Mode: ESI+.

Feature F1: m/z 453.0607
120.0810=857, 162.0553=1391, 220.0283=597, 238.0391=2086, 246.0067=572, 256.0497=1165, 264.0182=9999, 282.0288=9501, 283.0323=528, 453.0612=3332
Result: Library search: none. Formula candidates: C18H17N2O10S+ 0.84. Top candidate: [M+H]+ of C18H16N2O10S. Under C18H17N2O10S+: main product ions: 282.0288 C8H12NO8S+, 264.0182 C8H10NO7S+, 246.0067 C8H8NO6S+, 220.0283 C7H10NO5S+, 162.0553 C9H8NO2+, 120.0810 C8H10N+. Retention 1.5 min.

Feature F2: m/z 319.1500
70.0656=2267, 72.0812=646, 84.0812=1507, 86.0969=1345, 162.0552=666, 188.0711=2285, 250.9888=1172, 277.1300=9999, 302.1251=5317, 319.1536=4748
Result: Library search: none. Formula candidates: C14H27N2O2S2+ 0.09. Losses from the precursor: NH3 to 302.1251. Fragments with one fitting formula: 86.0969 C5H12N+, 84.0812 C5H10N+, 72.0812 C4H10N+, 70.0656 C4H8N+. Possible markers: 84.0812 (lysine or pipecolate immonium), 70.0656 (proline immonium). Retention 1.6 min.

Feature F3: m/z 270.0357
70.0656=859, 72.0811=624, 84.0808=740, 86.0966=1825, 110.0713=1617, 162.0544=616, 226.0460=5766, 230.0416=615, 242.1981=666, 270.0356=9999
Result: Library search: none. Formula candidates: C12H13ClNO2S+ 0.13. Losses from the precursor: CO2 to 226.0460. Fragments with one fitting formula: 86.0966 C5H12N+, 84.0808 C5H10N+, 72.0811 C4H10N+. Possible markers: 86.0966 (leucine or isoleucine immonium). Retention 1.6 min.

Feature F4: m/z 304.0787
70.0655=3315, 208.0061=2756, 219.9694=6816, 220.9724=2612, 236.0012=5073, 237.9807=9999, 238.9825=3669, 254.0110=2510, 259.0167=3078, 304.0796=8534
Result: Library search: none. No confident formula. Fragments with one fitting formula: 70.0655 C4H8N+. Possible markers: 70.0655 (proline immonium). Retention 1.6 min.

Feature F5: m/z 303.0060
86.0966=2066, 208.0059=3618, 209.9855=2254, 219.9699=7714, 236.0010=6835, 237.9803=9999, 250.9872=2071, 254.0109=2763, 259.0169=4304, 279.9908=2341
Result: Probably not a sample metabolite as such: iron adduct ion, FeC12H11N2O4+. (p = 0.75). Retention 1.6 min.

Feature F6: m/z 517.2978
70.0654=851 <C4H8N+>, 72.0812=2136 <C4H10N+>, 84.0810=885 <C5H10N+>, 86.0967=9999 <C5H12N+>, 129.1026=2479 <C6H13N2O+>, 130.0501=918 <C5H8NO3+>, 147.0769=2433 <C5H11N2O3+>, 147.1133=782 <C6H15N2O2+>, 254.1506=2949 <C12H20N3O3+>, 288.2040=1741 <C12H26N5O3+>
Result: Ion formula probably C22H41N6O8+. Likely class: Carboxylic acids and derivatives. (p = 0.73). Retention 1.6 min.

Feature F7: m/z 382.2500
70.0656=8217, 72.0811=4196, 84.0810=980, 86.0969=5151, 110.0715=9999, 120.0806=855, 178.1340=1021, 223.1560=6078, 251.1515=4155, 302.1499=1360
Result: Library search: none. No confident formula. Fragments with one fitting formula: 120.0806 C8H10N+, 110.0715 C5H8N3+, 86.0969 C5H12N+, 84.0810 C5H10N+, 72.0811 C4H10N+, 70.0656 C4H8N+. Possible markers: 110.0715 (histidine immonium), 86.0969 (leucine or isoleucine immonium), 70.0656 (proline immonium). Retention 1.7 min.

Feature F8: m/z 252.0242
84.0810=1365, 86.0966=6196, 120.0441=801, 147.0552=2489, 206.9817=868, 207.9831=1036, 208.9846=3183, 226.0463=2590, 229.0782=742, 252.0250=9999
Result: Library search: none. No confident formula. Retention 1.7 min.

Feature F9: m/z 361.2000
70.0657=6059 <C4H8N+>, 72.0812=5371 <C4H10N+>, 86.0967=8217 <C5H12N+>, 110.0714=3403 <C5H8N3+>, 118.0864=3391 <C5H12NO2+>, 120.0811=4826 <C8H10N+>, 175.1195=7323 <C6H15N4O2+ loss of C11H10N2O>, 197.1283=3689 <C10H17N2O2+ loss of C7H8N4O>, 215.1399=4489 <C10H19N2O3+ loss of C7H6N4>, 361.1992=9999 <precursor>
Result: [M+H]+ of C17H24N6O3; a weak lead is tryptophylarginine, NC(N)=NCCCC(NC(=O)C(N)Cc1c[nH]c2ccccc12)C(=O)O or something close to it. Likely class: Carboxylic acids and derivatives. (p = 0.51). Retention 1.7 min.
Candidates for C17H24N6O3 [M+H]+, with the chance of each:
tryptophylarginine, NC(N)=NCCCC(NC(=O)C(N)Cc1c[nH]c2ccccc12)C(=O)O 39%
N=C(N)NCCCC(N)C(=O)NC(Cc1c[nH]c2ccccc12)C(=O)O 3%
something else 58%

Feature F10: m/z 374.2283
70.0656=1139 <C4H8N+>, 72.0811=862 <C4H10N+>, 84.0810=1131 <C5H10N+>, 86.0967=9999 <C5H12N+>, 110.0718=745 <C5H8N3+>, 129.1022=959 <C6H13N2O+>, 147.1131=932 <C6H15N2O2+>, 148.0612=1186 <C5H10NO4+>, 199.1810=2827 <C11H23N2O+ loss of C6H9NO5>, 227.1761=990 <C12H23N2O2+ loss of C5H9NO4>
Result: [M+H]+ of C17H31N3O6; a weak lead is Ile-Ile-Glu, CCC(C)C(N)C(=O)NC(C(=O)NC(CCC(=O)O)C(=O)O)C(C)CC or something close to it. (p = 0.51). Retention 1.7 min.
Candidates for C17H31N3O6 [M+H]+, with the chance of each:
Ile-Ile-Glu, CCC(C)C(N)C(=O)NC(C(=O)NC(CCC(=O)O)C(=O)O)C(C)CC 16%
Leu-Leu-Glu, CC(C)CC(N)C(=O)NC(CC(C)C)C(=O)NC(CCC(=O)O)C(=O)O 10%
Ile-Leu-Glu, CCC(C)C(N)C(=O)NC(CC(C)C)C(=O)NC(CCC(=O)O)C(=O)O 7%
Leu-Ile-Glu, CCC(C)C(NC(=O)C(N)CC(C)C)C(=O)NC(CCC(=O)O)C(=O)O 5%
something else 62%

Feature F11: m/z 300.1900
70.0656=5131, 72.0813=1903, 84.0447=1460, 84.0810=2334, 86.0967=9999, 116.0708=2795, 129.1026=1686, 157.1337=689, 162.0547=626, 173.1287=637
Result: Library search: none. No confident formula. Fragments with one fitting formula: 173.1287 C8H17N2O2+, 157.1337 C8H17N2O+, 129.1026 C6H13N2O+, 116.0708 C5H10NO2+, 86.0967 C5H12N+, 84.0810 C5H10N+, 84.0447 C4H6NO+, 72.0813 C4H10N+, 70.0656 C4H8N+. Possible markers: 86.0967 (leucine or isoleucine immonium), 84.0810 (lysine or pipecolate immonium), 70.0656 (proline immonium). Retention 1.8 min.

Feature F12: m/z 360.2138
70.0656=2759 <C4H8N+>, 72.0813=6035 <C4H10N+>, 84.0447=1838 <C4H6NO+>, 84.0809=1704 <C5H10N+>, 86.0967=9999 <C5H12N+>, 118.0865=5273 <C5H12NO2+>, 129.0661=2023 <C5H9N2O2+>, 175.1193=1749, 197.1289=4870 <C10H17N2O2+ loss of C6H13NO4>, 215.1395=5703 <C10H19N2O3+ loss of C6H11NO3>
Result: [M+H]+ of C16H29N3O6; a weak lead is Glu-Ile-Val, CCC(C)C(NC(=O)C(N)CCC(=O)O)C(=O)NC(C(=O)O)C(C)C or something close to it. (p = 0.51). Retention 1.9 min.
Candidates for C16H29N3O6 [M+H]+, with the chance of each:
Glu-Ile-Val, CCC(C)C(NC(=O)C(N)CCC(=O)O)C(=O)NC(C(=O)O)C(C)C 34%
Glu-Leu-Val, CC(C)CC(NC(=O)C(N)CCC(=O)O)C(=O)NC(C(=O)O)C(C)C 9%
something else 57%

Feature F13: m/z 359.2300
70.0656=2903 <C4H8N+>, 72.0812=5375 <C4H10N+>, 84.0811=3879 <C5H10N+>, 86.0967=9999 <C5H12N+>, 118.0869=2250 <C5H12NO2+>, 129.1023=2627 <C6H13N2O+>, 132.1020=3745 <C6H14NO2+>, 182.1293=3357 <C9H16N3O+ loss of C7H15NO4>, 183.1133=3530 <C9H15N2O2+ loss of C7H16N2O3>, 197.1289=1888 <C10H17N2O2+ loss of C6H14N2O3>
Result: [M+H]+ of C16H30N4O5; a weak lead is Gln-Val-Leu, CC(C)CC(NC(=O)C(NC(=O)C(N)CCC(N)=O)C(C)C)C(=O)O or something close to it. (p = 0.51). Retention 1.9 min.
Candidates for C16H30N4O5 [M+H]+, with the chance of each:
Gln-Val-Leu, CC(C)CC(NC(=O)C(NC(=O)C(N)CCC(N)=O)C(C)C)C(=O)O 17%
Gln-Val-Ile, CCC(C)C(NC(=O)C(NC(=O)C(N)CCC(N)=O)C(C)C)C(=O)O 10%
Gln-Leu-Val, CC(C)CC(NC(=O)C(N)CCC(N)=O)C(=O)NC(C(=O)O)C(C)C 5%
something else 68%

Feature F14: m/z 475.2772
70.0656=1733 <C4H8N+>, 72.0813=1628 <C4H10N+>, 74.0604=1449 <C3H8NO+>, 84.0811=1227 <C5H10N+>, 86.0967=9999 <C5H12N+>, 120.0810=2053 <C8H10N+>, 148.0608=1921 <C5H10NO4+>, 199.1804=1949 <C11H23N2O+>, 227.1761=1431 <C12H23N2O2+>, 249.1085=4336 <C9H17N2O6+>
Result: C21H39N4O8+; most likely C21H38N4O8 as [M+H]+. No structure assigned. A better scan would help confirm this. (p = 0.85). Retention 1.9 min.
Candidates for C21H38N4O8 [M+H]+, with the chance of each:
CCC(C)C(N)C(=O)NC(CC(C)C)C(=O)NC(C(=O)NC(CCC(=O)O)C(=O)O)C(C)O 12%
CCC(C)C(N)C(=O)NC(C(=O)NC(C(=O)NC(CCC(=O)O)C(=O)O)C(C)O)C(C)CC (in silico) 6%
something else 82%

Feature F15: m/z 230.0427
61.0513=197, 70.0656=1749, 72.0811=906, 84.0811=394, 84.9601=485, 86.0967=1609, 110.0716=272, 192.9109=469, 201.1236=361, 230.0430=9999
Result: Ion formula probably C10H9NNaO4+. Another ion of the same compound would help confirm this. Retention 1.9 min.

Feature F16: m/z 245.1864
70.0655=1356 <C4H8N+ loss of C8H17NO3>, 72.0812=423 <C4H10N+ loss of C8H15NO3>, 85.0286=1290 <C4H5O2+ loss of C8H20N2O>, 86.0966=9999 <C5H12N+ loss of C7H13NO3>, 129.1025=598 <C6H13N2O+ loss of C6H12O2>, 132.1022=436 <C6H14NO2+ loss of C6H11NO>, 210.0448=749, 220.0282=833, 236.0229=485, 238.0393=1567
Result: [M+H]+ of C12H24N2O3; a weak lead is Leucylleucine, CC(C)CC(N)C(=O)NC(CC(C)C)C(=O)O or something close to it. Likely class: Carboxylic acids and derivatives. (p = 0.53). Retention 2.0 min.
Candidates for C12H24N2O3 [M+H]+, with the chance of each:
Leucylleucine, CC(C)CC(N)C(=O)NC(CC(C)C)C(=O)O 53%
H-Leu-Ile-OH, CCC(C)C(NC(=O)C(N)CC(C)C)C(=O)O 5%
H-Ile-Leu-OH, CCC(C)C(N)C(=O)NC(CC(C)C)C(=O)O 4%
Isoleucylisoleucine, CCC(C)C(N)C(=O)NC(C(=O)O)C(C)CC 3%
something else 35%

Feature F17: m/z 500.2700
70.0656=4433 <C4H8N+>, 72.0813=4924 <C4H10N+>, 84.0811=9999 <C5H10N+>, 86.0966=5414 <C5H12N+>, 110.0714=2154 <C5H8N3+>, 116.0707=804 <C5H10NO2+>, 129.1024=2070 <C6H13N2O+>, 136.0757=901 <C8H10NO+>, 185.1656=1819 <C10H21N2O+>, 258.1455=943 <C11H20N3O4+>
Result: Ion formula probably C22H38N5O8+. The call may need more than this one scan. (p = 0.62). Retention 2.0 min.

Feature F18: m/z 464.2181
70.0656=1334 <C4H8N+>, 84.0809=1097 <C5H10N+>, 86.0967=9999 <C5H12N+>, 150.0590=1026 <C5H12NO2S+>, 157.0610=994 <C6H9N2O3+>, 174.0876=1509 <C6H12N3O3+>, 184.0715=995 <C7H10N3O3+>, 202.0827=1723 <C7H12N3O4+>, 297.1567=1051 <C13H21N4O4+ loss of C5H13NO3S>, 315.1664=1313 <C13H23N4O5+ loss of C5H11NO2S>
Result: C18H34N5O7S+; most likely C18H33N5O7S as [M+H]+. No structure assigned. (p = 0.85). Retention 2.0 min.
Candidates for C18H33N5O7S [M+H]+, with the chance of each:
CCC(C)C(NC(=O)C(CO)NC(=O)C(N)CC(N)=O)C(=O)NC(CCSC)C(=O)O (in silico) 10%
CSCCC(NC(=O)C(CC(C)C)NC(=O)C(CO)NC(=O)C(N)CC(N)=O)C(=O)O (in silico) 6%
something else 84%

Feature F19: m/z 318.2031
70.0656=1907 <C4H8N+>, 72.0813=3462 <C4H10N+>, 84.0810=2368 <C5H10N+>, 86.0967=7968 <C5H12N+>, 87.0555=1825 <C3H7N2O+>, 129.1023=1892 <C6H13N2O+ loss of C8H15NO4>, 136.0759=1976 <C8H10NO+ loss of C6H18N2O4>, 159.1132=9999 <C7H15N2O2+ loss of C7H13NO3>, 173.1289=8949 <C8H17N2O2+ loss of C6H11NO3>, 201.1236=2081 <C9H17N2O3+ loss of C5H11NO2>
Result: [M+H]+ of C14H27N3O5; a weak lead is Ser-Val-Leu, CC(C)CC(NC(=O)C(NC(=O)C(N)CO)C(C)C)C(=O)O or something close to it. Likely class: Carboxylic acids and derivatives. (p = 0.51). Retention 2.0 min.
Candidates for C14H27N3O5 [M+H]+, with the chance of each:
Ser-Val-Ile, CCC(C)C(NC(=O)C(NC(=O)C(N)CO)C(C)C)C(=O)O 20%
Ser-Val-Leu, CC(C)CC(NC(=O)C(NC(=O)C(N)CO)C(C)C)C(=O)O 15%
Ser-Leu-Val, CC(C)CC(NC(=O)C(N)CO)C(=O)NC(C(=O)O)C(C)C 7%
something else 58%

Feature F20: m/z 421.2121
70.0656=3547 <C4H8N+>, 72.0812=1777 <C4H10N+>, 84.0448=1395 <C4H6NO+>, 84.0811=1922 <C5H10N+>, 86.0967=9999 <C5H12N+>, 110.0716=1730 <C5H8N3+>, 120.0810=1056 <C8H10N+>, 129.1026=1846 <C6H13N2O+>, 136.0760=948 <C8H10NO+>, 159.0764=820 <C6H11N2O3+>
Result: Ion formula probably C17H33N4O6S+. (p = 0.55). Retention 2.1 min.

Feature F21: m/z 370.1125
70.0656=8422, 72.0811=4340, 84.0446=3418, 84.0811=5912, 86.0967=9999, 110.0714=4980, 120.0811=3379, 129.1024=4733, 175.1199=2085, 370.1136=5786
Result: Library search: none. Formula candidates: C16H25BrN3O2+ 0.09. Fragments with one fitting formula: 129.1024 C6H13N2O+, 120.0811 C8H10N+, 110.0714 C5H8N3+, 86.0967 C5H12N+, 84.0811 C5H10N+, 84.0446 C4H6NO+, 72.0811 C4H10N+, 70.0656 C4H8N+. Possible markers: 120.0811 (phenylalanine immonium), 110.0714 (histidine immonium), 86.0967 (leucine or isoleucine immonium). Retention 2.1 min.

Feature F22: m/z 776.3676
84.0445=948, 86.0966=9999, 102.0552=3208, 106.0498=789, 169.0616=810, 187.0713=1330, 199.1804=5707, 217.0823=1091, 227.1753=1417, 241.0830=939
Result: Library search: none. No confident formula. Fragments with one fitting formula: 169.0616 C7H9N2O3+, 106.0498 C3H8NO3+, 102.0552 C4H8NO2+, 86.0966 C5H12N+, 84.0445 C4H6NO+. Possible markers: 86.0966 (leucine or isoleucine immonium). Retention 2.1 min.

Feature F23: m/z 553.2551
70.0656=1860 <C4H8N+>, 72.0812=1931 <C4H10N+>, 86.0966=2265 <C5H12N+>, 110.0715=9999 <C5H8N3+>, 129.1025=1483 <C6H13N2O+>, 155.0933=2754 <C6H11N4O+>, 249.0983=1838 <C11H13N4O3+>, 266.1247=2152 <C11H16N5O3+>, 285.1560=1238 <C12H21N4O4+>, 422.2168=1296
Result: Ion formula probably C23H37N8O6S+. (p = 0.83). Retention 2.1 min.

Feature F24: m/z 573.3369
70.0655=4685 <C4H8N+>, 72.0812=2005 <C4H10N+>, 84.0447=1319 <C4H6NO+>, 84.0811=2632 <C5H10N+>, 86.0967=9999 <C5H12N+>, 110.0715=1317 <C5H8N3+>, 129.1027=2097 <C6H13N2O+>, 175.1194=2376 <C6H15N4O2+>, 185.0924=1142 <C8H13N2O3+>, 573.3386=4162 <precursor>
Result: Ion formula probably C24H45N8O8+. (p = 0.64). Retention 2.2 min.

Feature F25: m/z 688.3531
70.0656=5707 <C4H8N+>, 84.0448=3264 <C4H6NO+>, 84.0811=3449 <C5H10N+>, 86.0966=8861 <C5H12N+>, 102.0552=8002 <C4H8NO2+>, 114.0550=6171 <C5H8NO2+>, 129.1025=5942 <C6H13N2O+>, 147.1130=4121 <C6H15N2O2+>, 229.0824=6967 <C9H13N2O5+>, 245.0776=9999 <C9H13N2O6+>
Result: Ion formula probably C29H50N7O12+. (p = 0.62). Retention 2.2 min.

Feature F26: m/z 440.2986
70.0656=8925 <C4H8N+>, 72.0812=8656 <C4H10N+>, 84.0445=3081 <C4H6NO+>, 84.0811=5063 <C5H10N+>, 86.0967=9999 <C5H12N+>, 110.0714=4553 <C5H8N3+>, 120.0810=7377 <C8H10N+>, 129.1025=5952 <C6H13N2O+>, 412.3036=6459 <C19H38N7O3+ loss of CO>, 440.3005=4743 <precursor>
Result: Ion formula probably C20H38N7O4+. Another ion of the same compound would help confirm this. (p = 0.75). Retention 2.2 min.

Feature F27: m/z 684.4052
70.0656=9999 <C4H8N+>, 84.0449=935 <C4H6NO+>, 84.0810=958 <C5H10N+>, 86.0968=2649 <C5H12N+>, 91.9291=914, 129.1028=1081 <C6H13N2O+>, 175.1192=2173 <C6H15N4O2+>, 183.1496=3496 <C10H19N2O+>, 211.1439=993 <C11H19N2O2+>, 684.4035=883 <precursor>
Result: C30H54N9O9+; most likely C30H53N9O9 as [M+H]+. No structure assigned. Likely class: Polypeptides. (p = 0.83). Retention 2.2 min.

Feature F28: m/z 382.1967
70.0655=2320 <C4H8N+>, 72.0812=2191 <C4H10N+>, 84.0811=1904 <C5H10N+>, 86.0967=7978 <C5H12N+>, 110.0714=2429 <C5H8N3+>, 120.0811=1180 <C8H10N+>, 129.1024=1521 <C6H13N2O+>, 136.0759=1521 <C8H10NO+>, 173.1288=9999 <C8H17N2O2+>, 201.1237=1670 <C9H17N2O3+ loss of C9H11NO3>
Result: C18H28N3O6+; most likely C18H27N3O6 as [M+H]+. No structure assigned. Likely class: Polypeptides. (p = 0.99). Retention 2.2 min.
Candidates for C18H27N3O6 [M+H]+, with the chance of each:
Ser-Leu-Tyr, CC(C)CC(NC(=O)C(N)CO)C(=O)NC(Cc1ccc(O)cc1)C(=O)O 30%
Ser-Ile-Tyr, CCC(C)C(NC(=O)C(N)CO)C(=O)NC(Cc1ccc(O)cc1)C(=O)O 12%
something else 58%

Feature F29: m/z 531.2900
70.0656=8012 <C4H8N+>, 72.0812=4292 <C4H10N+>, 86.0967=9999 <C5H12N+>, 116.0709=2517 <C5H10NO2+>, 129.1025=3491 <C6H13N2O+>, 158.0928=5136 <C6H12N3O2+>, 175.1191=4736 <C6H15N4O2+>, 201.1240=7328 <C9H17N2O3+>, 229.1185=3476 <C10H17N2O4+>, 531.2891=6362 <precursor>
Result: Ion formula probably C21H39N8O8+. (p = 0.62). Retention 2.2 min.

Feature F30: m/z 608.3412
70.0656=4323 <C4H8N+>, 75.0557=3186 <C2H7N2O+>, 84.0811=3591 <C5H10N+>, 86.0967=4138 <C5H12N+>, 110.0713=3530 <C5H8N3+>, 129.1025=3728 <C6H13N2O+>, 136.0761=4624 <C8H10NO+>, 147.1132=3088 <C6H15N2O2+>, 169.0610=4223 <C7H9N2O3+>, 186.0879=9999 <C7H12N3O3+>
Result: C28H46N7O8+; most likely C28H45N7O8 as [M+H]+. No structure assigned. (p = 0.75). Retention 2.2 min.
Candidates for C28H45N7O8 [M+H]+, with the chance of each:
CC(C)CC(NC(=O)C(CCC(N)=O)NC(=O)CN)C(=O)NC(Cc1ccc(O)cc1)C(=O)NC(CCCCN)C(=O)O (in silico) 7%
CCC(C)C(NC(=O)C(CCC(N)=O)NC(=O)CN)C(=O)NC(Cc1ccc(O)cc1)C(=O)NC(CCCCN)C(=O)O (in silico) 3%
something else 90%

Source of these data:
Species: Mus musculus
Mass spectrometer: Q Exactive
Preparation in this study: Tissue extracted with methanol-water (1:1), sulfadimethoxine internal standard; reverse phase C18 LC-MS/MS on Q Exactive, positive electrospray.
Extract: methanol-water (1:1)
Material: colon
Method: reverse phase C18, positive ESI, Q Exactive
Data set: ABX 3D Mouse Plates 1-16
Accession: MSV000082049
